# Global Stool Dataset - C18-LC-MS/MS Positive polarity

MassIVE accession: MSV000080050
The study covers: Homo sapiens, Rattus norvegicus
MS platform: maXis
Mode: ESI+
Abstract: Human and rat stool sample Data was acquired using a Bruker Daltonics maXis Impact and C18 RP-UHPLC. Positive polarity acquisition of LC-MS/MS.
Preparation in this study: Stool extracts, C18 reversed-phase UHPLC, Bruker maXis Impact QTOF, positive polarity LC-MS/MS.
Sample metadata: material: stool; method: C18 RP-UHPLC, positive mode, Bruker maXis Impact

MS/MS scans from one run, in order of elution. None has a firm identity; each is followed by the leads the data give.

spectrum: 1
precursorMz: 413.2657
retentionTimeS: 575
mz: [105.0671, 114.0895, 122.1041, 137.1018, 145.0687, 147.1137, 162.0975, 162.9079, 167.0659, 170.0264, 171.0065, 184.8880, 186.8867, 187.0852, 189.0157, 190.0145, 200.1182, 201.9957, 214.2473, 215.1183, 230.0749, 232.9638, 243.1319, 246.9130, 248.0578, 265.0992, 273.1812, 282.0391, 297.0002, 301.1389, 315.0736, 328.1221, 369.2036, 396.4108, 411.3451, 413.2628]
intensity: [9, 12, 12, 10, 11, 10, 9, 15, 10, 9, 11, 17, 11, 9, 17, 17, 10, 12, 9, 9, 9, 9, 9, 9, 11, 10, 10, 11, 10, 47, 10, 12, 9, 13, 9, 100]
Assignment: Tentative composition C24H38NaO4+.

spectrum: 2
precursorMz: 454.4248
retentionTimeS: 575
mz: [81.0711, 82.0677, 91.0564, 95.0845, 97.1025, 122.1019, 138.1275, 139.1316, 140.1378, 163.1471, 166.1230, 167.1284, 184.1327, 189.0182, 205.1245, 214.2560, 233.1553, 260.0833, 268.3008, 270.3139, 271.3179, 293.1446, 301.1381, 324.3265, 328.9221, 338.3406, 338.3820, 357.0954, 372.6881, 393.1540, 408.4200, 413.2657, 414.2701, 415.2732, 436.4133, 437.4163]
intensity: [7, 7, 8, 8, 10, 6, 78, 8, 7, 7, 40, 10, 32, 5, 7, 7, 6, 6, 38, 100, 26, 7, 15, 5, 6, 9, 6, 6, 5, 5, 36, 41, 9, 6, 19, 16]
annotation: ["C6H9+", null, null, "C7H11+", "C7H13+", null, "C9H16N+", null, null, "C12H19+", "C10H16NO+", null, "C10H18NO2+", null, null, null, null, null, "C18H38N+ (loss of C10H18O3)", "C18H40N+ (loss of C10H16O3)", null, null, null, "C21H42NO+ (loss of C7H14O2)", null, "C22H44NO+ (loss of C6H12O2)", null, null, null, null, "C27H54NO+ (loss of CH2O2)", null, null, null, "C28H54NO2+ (loss of H2O)", null]
Assignment: Tentatively 10-(octadecylamino)-10-oxodecanoic acid, CCCCCCCCCCCCCCCCCCNC(=O)CCCCCCCCC(=O)O or a related isomer (C28H55NO3, [M+H]+). Estimated probability 0.63.
Structure candidates for C28H55NO3 [M+H]+, most likely first: 10-(octadecylamino)-10-oxodecanoic acid, CCCCCCCCCCCCCCCCCCNC(=O)CCCCCCCCC(=O)O 0.63; not listed 0.37

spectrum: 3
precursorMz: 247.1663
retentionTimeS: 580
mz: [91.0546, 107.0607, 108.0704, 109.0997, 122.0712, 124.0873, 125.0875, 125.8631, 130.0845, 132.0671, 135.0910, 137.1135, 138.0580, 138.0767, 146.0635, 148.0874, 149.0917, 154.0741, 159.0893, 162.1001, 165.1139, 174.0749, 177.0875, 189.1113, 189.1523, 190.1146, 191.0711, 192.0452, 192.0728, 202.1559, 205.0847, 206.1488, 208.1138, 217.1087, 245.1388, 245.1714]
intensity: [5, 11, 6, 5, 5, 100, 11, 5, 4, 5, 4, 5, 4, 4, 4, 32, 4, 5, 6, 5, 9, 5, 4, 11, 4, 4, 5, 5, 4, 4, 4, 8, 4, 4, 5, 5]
annotation: ["C7H7+ (loss of C5H12N6)", "C6H7N2+ (loss of C6H12N4)", null, null, "C6H8N3+ (loss of C6H11N3)", "C6H10N3+ (loss of C6H9N3)", null, null, null, null, "C8H11N2+ (loss of C4H8N4)", null, null, null, null, "C8H10N3+ (loss of C4H9N3)", null, null, null, null, "C8H13N4+ (loss of C4H6N2)", null, "C7H9N6+ (loss of C5H10)", null, null, null, null, null, null, null, null, null, null, null, null, null]
Assignment: Composition C12H19N6+; not identified further. A better scan would help confirm this. Estimated probability 0.95.

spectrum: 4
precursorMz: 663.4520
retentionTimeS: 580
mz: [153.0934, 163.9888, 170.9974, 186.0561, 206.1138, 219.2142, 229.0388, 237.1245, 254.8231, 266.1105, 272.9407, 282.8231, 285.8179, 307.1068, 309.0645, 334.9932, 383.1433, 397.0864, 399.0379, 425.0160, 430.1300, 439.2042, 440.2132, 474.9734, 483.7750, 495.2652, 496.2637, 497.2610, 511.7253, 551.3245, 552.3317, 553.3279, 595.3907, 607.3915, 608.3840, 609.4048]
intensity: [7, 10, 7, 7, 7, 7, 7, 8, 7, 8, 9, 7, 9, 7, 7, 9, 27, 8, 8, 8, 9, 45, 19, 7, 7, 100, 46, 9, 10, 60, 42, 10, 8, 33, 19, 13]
annotation: [null, null, null, null, null, null, null, "C10H22O4P+", null, null, null, null, null, "C16H20O4P+", null, null, "C22H24O4P+", null, null, null, null, "C26H32O4P+", null, null, null, "C30H40O4P+ (loss of C12H24)", null, null, null, "C34H48O4P+ (loss of C8H16)", null, null, "C37H56O4P+ (loss of C5H8)", "C38H56O4P+ (loss of C4H8)", null, "C38H58O4P+ (loss of C4H6)"]
Assignment: Likely Tris(2,4-di-tert-butylphenyl)phosphate, CC(C)(C)c1ccc(OP(=O)(Oc2ccc(C(C)(C)C)cc2C(C)(C)C)Oc2ccc(C(C)(C)C)cc2C(C)(C)C)c(C(C)(C)C)c1 (C42H63O4P, [M+H]+). Class: Organic phosphoric acids and derivatives. Estimated probability 0.78.
Structure candidates for C42H63O4P [M+H]+, most likely first: Tris(2,4-di-tert-butylphenyl)phosphate, CC(C)(C)c1ccc(OP(=O)(Oc2ccc(C(C)(C)C)cc2C(C)(C)C)Oc2ccc(C(C)(C)C)cc2C(C)(C)C)c(C(C)(C)C)c1 0.78; not listed 0.22

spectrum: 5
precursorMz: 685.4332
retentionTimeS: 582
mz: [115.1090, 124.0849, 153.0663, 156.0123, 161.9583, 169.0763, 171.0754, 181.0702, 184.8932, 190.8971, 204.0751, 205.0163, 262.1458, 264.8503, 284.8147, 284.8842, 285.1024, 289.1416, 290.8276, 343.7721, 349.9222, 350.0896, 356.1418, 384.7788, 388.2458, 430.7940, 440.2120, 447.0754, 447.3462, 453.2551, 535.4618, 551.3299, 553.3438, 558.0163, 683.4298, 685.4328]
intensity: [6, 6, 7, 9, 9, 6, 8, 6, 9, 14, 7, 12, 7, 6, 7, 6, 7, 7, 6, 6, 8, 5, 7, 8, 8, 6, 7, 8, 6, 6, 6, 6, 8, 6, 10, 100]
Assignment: Composition C42H63NaO4P+; not identified further. This ion alone may not settle the call.

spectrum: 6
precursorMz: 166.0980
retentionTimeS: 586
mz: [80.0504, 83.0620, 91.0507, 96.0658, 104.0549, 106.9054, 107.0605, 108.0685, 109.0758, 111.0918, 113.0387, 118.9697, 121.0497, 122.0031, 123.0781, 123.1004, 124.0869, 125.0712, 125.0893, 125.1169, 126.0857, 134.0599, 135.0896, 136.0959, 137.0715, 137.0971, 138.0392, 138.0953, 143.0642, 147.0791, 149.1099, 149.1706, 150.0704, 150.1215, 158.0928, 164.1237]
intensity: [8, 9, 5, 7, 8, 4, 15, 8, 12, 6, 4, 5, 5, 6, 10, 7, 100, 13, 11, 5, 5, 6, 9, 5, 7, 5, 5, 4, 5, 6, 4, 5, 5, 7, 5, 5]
annotation: ["C5H6N+ (loss of C3H6N2O)", null, null, null, null, null, "C6H7N2+ (loss of C2H5NO)", null, "C6H9N2+ (loss of C2H3NO)", "C6H11N2+ (loss of C2HNO)", null, null, null, null, null, null, "C6H10N3+ (loss of C2H2O)", "C6H9N2O+ (loss of C2H3N)", null, null, null, null, null, null, "C7H9N2O+ (loss of CH3N)", null, null, null, null, null, null, null, null, null, null, null]
Assignment: Likely formula C8H11N3O ([M+H]+, ion C8H12N3O+). A better scan would help confirm this. Estimated probability 0.70.

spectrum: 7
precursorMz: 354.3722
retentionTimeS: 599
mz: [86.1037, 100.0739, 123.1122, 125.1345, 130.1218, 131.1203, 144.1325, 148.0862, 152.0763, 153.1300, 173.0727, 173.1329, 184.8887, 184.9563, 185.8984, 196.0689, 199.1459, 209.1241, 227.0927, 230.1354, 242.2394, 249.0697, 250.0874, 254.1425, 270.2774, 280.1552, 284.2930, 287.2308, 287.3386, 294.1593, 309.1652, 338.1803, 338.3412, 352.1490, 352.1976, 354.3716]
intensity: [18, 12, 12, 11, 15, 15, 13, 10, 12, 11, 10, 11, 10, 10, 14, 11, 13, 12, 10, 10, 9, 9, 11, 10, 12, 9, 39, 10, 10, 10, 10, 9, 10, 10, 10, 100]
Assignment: Tentative composition C23H48NO+. Some main peaks are unassigned, so the spectrum may be mixed.

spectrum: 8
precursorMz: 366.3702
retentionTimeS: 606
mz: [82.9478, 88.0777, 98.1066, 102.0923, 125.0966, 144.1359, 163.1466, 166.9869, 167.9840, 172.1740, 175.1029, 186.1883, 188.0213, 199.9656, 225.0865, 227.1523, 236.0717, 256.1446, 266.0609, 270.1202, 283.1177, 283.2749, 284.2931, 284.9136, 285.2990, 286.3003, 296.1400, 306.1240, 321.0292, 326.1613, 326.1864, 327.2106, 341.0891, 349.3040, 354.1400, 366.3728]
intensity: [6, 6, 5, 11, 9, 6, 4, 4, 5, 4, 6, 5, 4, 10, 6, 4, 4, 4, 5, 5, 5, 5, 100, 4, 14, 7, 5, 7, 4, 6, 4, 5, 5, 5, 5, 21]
annotation: [null, null, null, "C5H12NO+", "C8H13O+", null, null, null, null, null, null, null, null, null, null, null, null, null, null, null, null, null, "C18H38NO+ (loss of C6H10)", null, null, null, null, null, null, null, null, null, null, null, null, "C24H48NO+ precursor"]
Assignment: Tentative composition C24H48NO+. Estimated probability 0.54.

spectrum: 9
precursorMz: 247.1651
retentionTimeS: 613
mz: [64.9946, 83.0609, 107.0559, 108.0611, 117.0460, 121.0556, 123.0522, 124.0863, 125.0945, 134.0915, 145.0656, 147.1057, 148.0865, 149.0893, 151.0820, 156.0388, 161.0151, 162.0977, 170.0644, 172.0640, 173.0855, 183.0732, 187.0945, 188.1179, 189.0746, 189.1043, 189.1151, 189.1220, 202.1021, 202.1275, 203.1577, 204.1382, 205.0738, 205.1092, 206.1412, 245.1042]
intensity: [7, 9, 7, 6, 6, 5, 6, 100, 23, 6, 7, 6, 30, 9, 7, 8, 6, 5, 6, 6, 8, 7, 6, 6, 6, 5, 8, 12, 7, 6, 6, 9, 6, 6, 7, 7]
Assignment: Tentative composition C11H23N2O4+. Some main peaks are unassigned, so the spectrum may be mixed.

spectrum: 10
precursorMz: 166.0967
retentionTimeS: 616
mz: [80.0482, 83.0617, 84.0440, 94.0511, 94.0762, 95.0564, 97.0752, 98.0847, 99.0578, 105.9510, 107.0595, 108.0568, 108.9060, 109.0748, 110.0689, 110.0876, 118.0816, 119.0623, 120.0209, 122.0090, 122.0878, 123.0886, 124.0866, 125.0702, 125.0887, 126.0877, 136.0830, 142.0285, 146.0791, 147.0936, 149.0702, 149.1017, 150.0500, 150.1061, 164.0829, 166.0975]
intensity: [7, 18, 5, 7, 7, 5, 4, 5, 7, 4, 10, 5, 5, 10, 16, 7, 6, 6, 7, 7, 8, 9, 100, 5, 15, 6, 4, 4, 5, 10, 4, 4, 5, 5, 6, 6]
annotation: ["C5H6N+ (loss of C3H6N2O)", null, "C4H6NO+ (loss of C4H6N2)", null, null, null, "C5H9N2+ (loss of C3H3NO)", null, null, null, "C6H7N2+ (loss of C2H5NO)", null, null, "C6H9N2+ (loss of C2H3NO)", null, null, null, null, null, null, null, null, "C6H10N3+ (loss of C2H2O)", "C6H9N2O+ (loss of C2H3N)", null, null, null, null, null, null, "C8H9N2O+ (loss of NH3)", null, null, null, null, "C8H12N3O+ precursor"]
Assignment: Tentative composition C8H12N3O+. Estimated probability 0.54.
Structure candidates for C8H11N3O [M+H]+, most likely first: CC(=O)Nc1nc(N)ccc1C (in silico) 0.06; CC(=O)Nc1ccc(C)c(N)n1 (in silico) 0.03; CC(=O)Nc1cc(C)cc(N)n1 (in silico) 0.03; not listed 0.88

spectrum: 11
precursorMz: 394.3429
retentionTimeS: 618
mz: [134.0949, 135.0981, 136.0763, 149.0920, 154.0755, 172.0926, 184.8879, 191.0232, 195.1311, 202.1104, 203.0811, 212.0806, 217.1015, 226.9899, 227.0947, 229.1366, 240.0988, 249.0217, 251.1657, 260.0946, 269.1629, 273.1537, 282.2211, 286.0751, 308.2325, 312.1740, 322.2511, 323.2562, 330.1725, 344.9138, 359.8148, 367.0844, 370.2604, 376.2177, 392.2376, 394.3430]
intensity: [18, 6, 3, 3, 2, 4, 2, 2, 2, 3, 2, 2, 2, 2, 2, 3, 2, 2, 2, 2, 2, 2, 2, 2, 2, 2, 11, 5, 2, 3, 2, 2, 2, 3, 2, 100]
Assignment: Composition C28H44N+; not identified further. A better scan would help confirm this.

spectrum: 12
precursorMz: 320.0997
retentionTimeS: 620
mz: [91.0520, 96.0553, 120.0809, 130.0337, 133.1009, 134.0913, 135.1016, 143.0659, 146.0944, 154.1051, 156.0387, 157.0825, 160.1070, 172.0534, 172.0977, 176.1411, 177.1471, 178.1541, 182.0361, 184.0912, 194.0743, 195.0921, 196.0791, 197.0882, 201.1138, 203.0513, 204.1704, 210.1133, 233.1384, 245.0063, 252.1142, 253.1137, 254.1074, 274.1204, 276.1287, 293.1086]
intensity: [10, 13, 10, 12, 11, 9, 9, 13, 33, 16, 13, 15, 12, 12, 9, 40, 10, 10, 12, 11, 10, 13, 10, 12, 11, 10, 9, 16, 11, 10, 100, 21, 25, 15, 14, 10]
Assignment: Low-mass fragments fit 160.1070 C6H14N3O2+, 135.1016 C6H15O3+, 133.1009 C10H13+, 120.0809 C8H10N+.

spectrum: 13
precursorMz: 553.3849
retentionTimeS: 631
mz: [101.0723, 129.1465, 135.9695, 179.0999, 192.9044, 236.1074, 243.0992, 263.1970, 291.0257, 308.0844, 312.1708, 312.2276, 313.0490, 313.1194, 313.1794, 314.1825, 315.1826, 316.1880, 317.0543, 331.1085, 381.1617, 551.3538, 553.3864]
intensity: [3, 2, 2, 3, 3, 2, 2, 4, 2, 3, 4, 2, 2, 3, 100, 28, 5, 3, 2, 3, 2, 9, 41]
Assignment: Tentatively vitamin e succinate, Cc1c(C)c2c(c(C)c1OC(=O)CCC(=O)O)CCC(C)(CCCC(C)CCCC(C)CCCC(C)C)O2 or a related isomer (C33H54O5, [M+Na]+). A better scan would help confirm this. Estimated probability 0.54.
Structure candidates for C33H54O5 [M+Na]+, most likely first: vitamin e succinate, Cc1c(C)c2c(c(C)c1OC(=O)CCC(=O)O)CCC(C)(CCCC(C)CCCC(C)CCCC(C)C)O2 0.54; CC(=O)Oc1c(C)c(C)c2c(c1C)CC(OC(C)=O)C(C)(CCCC(C)CCCC(C)CCCC(C)C)O2 0.03; not listed 0.43

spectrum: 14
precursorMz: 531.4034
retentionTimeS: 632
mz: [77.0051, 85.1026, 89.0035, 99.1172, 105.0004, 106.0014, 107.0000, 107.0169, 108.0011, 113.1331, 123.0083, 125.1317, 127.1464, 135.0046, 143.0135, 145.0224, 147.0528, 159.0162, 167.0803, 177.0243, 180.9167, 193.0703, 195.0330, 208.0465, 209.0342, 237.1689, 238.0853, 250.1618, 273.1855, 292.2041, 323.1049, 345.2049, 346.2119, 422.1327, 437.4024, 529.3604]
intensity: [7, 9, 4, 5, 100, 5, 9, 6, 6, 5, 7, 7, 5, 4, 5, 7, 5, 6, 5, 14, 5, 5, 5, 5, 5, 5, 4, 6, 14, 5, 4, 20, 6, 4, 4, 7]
annotation: ["C2H5OS+", null, null, "C7H15+", "C3H5O2S+", null, null, "C3H7O2S+", null, "C8H17+", null, "C9H17+", null, null, null, null, null, null, null, null, null, null, "C6H11O5S+", null, null, null, null, null, "C18H25O2+", null, null, null, null, null, "C28H53O3+ (loss of C2H6O2S)", null]
Assignment: [M+H]+ of C30H58O5S; probably CCCCCCCCCCCCOC(=O)CCSCCC(=O)OCCCCCCC(O)CCCCC or a near isomer. Class: Carboxylic acids and derivatives. A better scan would help confirm this. Estimated probability 0.78.
Structure candidates for C30H58O5S [M+H]+, most likely first: Didodecyl 3,3'-sulphinylbispropionate, CCCCCCCCCCCCOC(=O)CC[S+]([O-])CCC(=O)OCCCCCCCCCCCC 0.23; CCCCCCCCCCCCOC(=O)CCSCCC(=O)OCCCCCCC(O)CCCCC 0.13; CCCCCCCCCCCCOC(=O)CCSCC(O)C(=O)OCCCCCCCCCCCC 0.08; CCCCCCCCCCCCOC(=O)CCSCCC(OCCCCCCCCCCCC)=[O+][O-] 0.05; CCCCCCCCCCCCOC(=O)CCSCCC(=O)OCCCCCCCCCCCCO (in silico) 0.03; not listed 0.48

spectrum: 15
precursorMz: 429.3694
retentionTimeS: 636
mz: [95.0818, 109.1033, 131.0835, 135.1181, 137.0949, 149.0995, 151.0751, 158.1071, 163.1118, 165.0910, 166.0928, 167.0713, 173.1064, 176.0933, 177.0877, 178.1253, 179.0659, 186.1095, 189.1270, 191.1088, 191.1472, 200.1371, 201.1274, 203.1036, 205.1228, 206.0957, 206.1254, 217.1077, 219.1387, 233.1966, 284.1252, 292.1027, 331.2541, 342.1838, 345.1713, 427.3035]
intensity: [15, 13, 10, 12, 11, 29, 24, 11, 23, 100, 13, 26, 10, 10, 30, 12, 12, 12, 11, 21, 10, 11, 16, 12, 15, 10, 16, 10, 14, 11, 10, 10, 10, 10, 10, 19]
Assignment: Tentative composition C29H49O2+. This spectrum alone may not be enough to confirm it. Some main peaks are unassigned, so the spectrum may be mixed.
